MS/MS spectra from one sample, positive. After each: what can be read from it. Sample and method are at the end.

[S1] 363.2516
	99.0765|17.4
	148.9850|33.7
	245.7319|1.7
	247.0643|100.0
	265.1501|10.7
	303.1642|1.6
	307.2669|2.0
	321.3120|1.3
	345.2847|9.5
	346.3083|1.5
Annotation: The ion is C22H35O4+. A better scan would help confirm this. Much of the strong signal is not assigned to this ion. Observed at 1429 s.

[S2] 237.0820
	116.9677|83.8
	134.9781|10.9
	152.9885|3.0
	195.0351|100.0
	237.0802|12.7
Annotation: Likely calcium adduct ion: CaC8H21O3S+. Observed at 1530 s.

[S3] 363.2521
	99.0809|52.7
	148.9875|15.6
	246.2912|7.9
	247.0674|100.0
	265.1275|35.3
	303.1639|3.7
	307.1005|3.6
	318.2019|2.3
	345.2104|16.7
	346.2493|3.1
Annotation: Best ion formula, uncertain: C22H35O4+. A better scan would help confirm this. Much of the strong signal is not assigned to this ion. Observed at 1364 s.

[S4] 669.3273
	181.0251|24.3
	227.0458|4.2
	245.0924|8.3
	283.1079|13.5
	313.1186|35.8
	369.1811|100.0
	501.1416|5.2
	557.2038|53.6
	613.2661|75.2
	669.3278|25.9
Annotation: Losses from the precursor: C4H8 to 613.2661. Candidate ion formulas, none certain: C41H46N2NaO5+ (100% of fragment height). Observed at 1339 s.

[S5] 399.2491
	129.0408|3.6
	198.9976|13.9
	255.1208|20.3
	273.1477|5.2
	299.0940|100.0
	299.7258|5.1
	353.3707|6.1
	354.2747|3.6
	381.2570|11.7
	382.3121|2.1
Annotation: The ion is C18H40O7P+. A better scan would help confirm this. Much of the strong signal is not assigned to this ion. Observed at 1507 s.

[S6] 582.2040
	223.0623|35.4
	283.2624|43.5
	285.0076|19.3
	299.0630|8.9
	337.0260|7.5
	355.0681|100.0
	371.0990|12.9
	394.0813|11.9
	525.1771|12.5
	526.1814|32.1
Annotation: Reads as siloxane background ion. Observed at 1324 s.

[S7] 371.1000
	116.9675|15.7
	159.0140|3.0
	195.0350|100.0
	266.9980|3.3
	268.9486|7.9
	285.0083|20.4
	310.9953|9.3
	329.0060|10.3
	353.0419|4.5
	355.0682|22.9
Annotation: Reads as siloxane background ion. A better scan would help confirm this. Observed at 1345 s.

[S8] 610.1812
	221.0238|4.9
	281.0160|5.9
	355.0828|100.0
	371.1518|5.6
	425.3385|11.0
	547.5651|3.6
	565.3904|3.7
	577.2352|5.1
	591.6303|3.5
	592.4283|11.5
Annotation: Reads as siloxane background ion. A better scan would help confirm this. Observed at 1405 s.

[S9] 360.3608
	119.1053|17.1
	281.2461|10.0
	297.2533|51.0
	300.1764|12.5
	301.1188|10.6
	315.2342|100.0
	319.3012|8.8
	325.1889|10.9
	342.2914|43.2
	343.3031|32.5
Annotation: The ion is C25H46N+. A better scan would help confirm this. Observed at 1320 s.

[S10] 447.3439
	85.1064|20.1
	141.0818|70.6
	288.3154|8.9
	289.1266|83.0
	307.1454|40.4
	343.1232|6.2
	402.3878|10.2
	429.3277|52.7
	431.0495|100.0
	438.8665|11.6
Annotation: Best ion formula, uncertain: C28H47O4+. A better scan would help confirm this. Much of the strong signal is not assigned to this ion. Observed at 1385 s.

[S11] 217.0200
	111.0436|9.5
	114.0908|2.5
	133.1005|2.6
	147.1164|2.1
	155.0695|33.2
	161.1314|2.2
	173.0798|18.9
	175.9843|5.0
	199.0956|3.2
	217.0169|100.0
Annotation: No annotation. Observed at 1391 s.

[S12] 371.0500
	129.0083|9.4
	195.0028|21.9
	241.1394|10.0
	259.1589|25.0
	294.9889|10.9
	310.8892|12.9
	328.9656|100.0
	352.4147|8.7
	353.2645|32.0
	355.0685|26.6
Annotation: Reads as metal adduct ion. A better scan would help confirm this. Observed at 1473 s.

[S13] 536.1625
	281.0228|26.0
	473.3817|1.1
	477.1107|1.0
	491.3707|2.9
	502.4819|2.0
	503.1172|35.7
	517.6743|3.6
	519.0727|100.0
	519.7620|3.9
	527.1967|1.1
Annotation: Reads as siloxane background ion. A better scan would help confirm this. Observed at 1378 s.

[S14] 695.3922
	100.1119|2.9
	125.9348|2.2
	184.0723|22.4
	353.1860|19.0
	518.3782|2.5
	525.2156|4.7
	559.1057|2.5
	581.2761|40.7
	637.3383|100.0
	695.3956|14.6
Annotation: Candidate ion formulas, none certain: C32H59N2O14+ (87% of fragment height). Observed at 1410 s.

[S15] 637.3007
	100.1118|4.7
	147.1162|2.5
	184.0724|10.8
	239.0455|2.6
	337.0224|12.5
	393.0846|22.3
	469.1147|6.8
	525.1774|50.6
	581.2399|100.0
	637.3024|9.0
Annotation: Losses from the precursor: C4H8 to 581.2399. Candidate ion formulas, none certain: C27H50NaO15+ (94% of fragment height). Observed at 1327 s.

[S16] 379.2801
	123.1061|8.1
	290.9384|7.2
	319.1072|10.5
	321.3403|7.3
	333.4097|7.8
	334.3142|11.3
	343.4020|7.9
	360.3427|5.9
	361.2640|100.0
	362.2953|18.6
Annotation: The ion is C21H40NaO4+. Another ion of the same compound would help confirm this. Observed at 1318 s.

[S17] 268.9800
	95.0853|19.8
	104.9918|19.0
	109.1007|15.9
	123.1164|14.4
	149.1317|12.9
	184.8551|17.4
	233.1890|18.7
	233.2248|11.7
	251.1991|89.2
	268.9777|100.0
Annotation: Not annotated. Observed at 1340 s.

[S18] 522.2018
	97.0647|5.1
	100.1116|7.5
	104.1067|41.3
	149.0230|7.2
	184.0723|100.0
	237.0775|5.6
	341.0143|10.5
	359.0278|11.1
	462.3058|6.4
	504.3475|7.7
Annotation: Low-mass fragments fit 104.1067 C5H14NO+, 100.1116 C6H14N+, 97.0647 C6H9O+. Possible markers: 104.1067 (choline). Observed at 1425 s.

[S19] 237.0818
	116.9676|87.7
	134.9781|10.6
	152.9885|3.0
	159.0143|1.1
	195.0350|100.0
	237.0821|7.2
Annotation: Likely calcium adduct ion: CaC8H21O3S+. Observed at 1346 s.

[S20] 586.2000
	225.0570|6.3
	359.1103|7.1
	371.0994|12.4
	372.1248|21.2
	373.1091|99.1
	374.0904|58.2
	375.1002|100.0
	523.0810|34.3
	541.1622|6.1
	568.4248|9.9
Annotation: Candidate ion formulas, none certain: C28H32N3O11+ (71% of fragment height). Observed at 1335 s.

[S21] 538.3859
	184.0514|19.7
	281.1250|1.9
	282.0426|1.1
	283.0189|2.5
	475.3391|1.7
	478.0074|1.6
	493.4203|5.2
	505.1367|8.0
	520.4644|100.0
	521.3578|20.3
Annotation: Best ion formula, uncertain: C27H57NO7P+. A better scan would help confirm this. Much of the strong signal is not assigned to this ion. Observed at 1417 s.

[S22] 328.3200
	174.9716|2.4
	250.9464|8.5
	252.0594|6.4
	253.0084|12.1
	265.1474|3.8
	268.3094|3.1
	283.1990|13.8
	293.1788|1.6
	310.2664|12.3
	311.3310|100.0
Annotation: Best ion formula, uncertain: C20H42NO2+. A better scan would help confirm this. Much of the strong signal is not assigned to this ion. Observed at 1481 s.

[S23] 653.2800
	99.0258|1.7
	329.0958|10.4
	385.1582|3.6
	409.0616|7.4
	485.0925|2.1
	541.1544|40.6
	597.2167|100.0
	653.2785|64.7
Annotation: Losses from the precursor: C4H8 to 597.2167. Candidate ion formulas, none certain: C29H49O14S+ (93% of fragment height). Observed at 1444 s.

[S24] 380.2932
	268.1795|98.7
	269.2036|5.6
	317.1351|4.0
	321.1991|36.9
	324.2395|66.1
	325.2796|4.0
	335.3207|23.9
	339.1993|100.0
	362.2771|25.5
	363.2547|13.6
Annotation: The ion is C26H38NO+. A better scan would help confirm this. Much of the strong signal is not assigned to this ion. Observed at 1383 s.

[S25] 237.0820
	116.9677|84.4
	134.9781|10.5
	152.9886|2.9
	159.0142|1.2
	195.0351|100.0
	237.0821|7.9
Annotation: Likely calcium adduct ion: CaC8H21O3S+. Observed at 1406 s.

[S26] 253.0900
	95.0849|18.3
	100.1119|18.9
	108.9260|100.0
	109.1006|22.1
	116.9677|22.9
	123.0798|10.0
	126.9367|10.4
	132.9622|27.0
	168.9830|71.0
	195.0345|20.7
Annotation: Low-mass fragments fit 109.1006 C8H13+, 95.0849 C7H11+. Observed at 1367 s.

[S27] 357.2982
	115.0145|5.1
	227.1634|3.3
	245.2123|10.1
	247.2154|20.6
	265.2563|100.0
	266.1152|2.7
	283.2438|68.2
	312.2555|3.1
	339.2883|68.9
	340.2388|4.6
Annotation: The ion is C21H41O4+. Observed at 1321 s.

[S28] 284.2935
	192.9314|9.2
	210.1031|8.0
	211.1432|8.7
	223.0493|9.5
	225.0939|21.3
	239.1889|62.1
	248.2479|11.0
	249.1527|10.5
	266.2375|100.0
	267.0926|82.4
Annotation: Best ion formula, uncertain: C18H38NO+. Much of the strong signal is not assigned to this ion. Observed at 1498 s.

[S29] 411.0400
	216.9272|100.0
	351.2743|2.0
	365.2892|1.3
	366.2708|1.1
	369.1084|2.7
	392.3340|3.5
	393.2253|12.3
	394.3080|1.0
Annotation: Candidate ion formulas, none certain: C16H19BrF3O4+ (46% of fragment height). The first would be C16H18BrF3O4 as [M+H]+. Observed at 1373 s.

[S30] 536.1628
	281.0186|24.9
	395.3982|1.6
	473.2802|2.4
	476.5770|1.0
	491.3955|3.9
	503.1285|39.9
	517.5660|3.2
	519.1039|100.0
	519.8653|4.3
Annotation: Reads as siloxane background ion. A better scan would help confirm this. Observed at 1515 s.

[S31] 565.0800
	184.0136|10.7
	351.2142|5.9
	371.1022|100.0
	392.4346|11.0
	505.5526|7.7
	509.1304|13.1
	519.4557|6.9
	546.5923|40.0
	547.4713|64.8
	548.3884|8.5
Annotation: Best ion formula, uncertain: C16H27N2O16P2+. A better scan would help confirm this. Observed at 1490 s.

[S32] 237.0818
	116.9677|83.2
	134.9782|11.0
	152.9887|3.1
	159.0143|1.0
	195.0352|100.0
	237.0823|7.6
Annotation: Likely calcium adduct ion: CaC8H21O3S+. Observed at 1468 s.

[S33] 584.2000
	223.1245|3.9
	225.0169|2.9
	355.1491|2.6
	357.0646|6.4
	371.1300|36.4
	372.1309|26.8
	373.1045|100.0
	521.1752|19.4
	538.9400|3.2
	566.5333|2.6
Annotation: Candidate ion formulas, none certain: C27H35N3NaO8S+ (79% of fragment height). Observed at 1325 s.

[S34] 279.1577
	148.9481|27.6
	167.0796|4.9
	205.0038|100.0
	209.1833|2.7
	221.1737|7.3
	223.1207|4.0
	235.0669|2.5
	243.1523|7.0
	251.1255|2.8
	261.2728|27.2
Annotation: The ion is C16H23O4+. A better scan would help confirm this. Much of the strong signal is not assigned to this ion. Observed at 1502 s.

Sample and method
Sample origin: Mus musculus
Instrument: LTQ Orbitrap Velos
Material: lung
Time: 1 days
Method: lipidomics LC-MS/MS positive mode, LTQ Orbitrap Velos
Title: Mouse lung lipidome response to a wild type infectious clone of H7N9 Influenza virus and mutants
